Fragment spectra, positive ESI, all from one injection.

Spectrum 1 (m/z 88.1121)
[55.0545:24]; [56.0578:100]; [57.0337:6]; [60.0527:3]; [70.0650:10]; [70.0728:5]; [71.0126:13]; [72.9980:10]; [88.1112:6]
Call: Ion formula probably C5H14N+. Eluted at 959 s.

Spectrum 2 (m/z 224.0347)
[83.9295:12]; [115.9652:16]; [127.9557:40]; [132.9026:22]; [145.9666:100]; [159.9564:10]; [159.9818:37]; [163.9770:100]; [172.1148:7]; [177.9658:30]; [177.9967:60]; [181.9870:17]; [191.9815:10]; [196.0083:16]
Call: Likely inorganic or metal-containing ion. (p = 0.80). Eluted at 958 s.

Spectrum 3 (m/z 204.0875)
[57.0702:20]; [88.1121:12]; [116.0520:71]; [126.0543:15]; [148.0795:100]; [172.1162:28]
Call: No confident match or formula. Eluted at 959 s.

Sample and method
Sample origin: Mus musculus
Mass spectrometer: Q Exactive HF
Sample: material: pancreatic islets
Dataset: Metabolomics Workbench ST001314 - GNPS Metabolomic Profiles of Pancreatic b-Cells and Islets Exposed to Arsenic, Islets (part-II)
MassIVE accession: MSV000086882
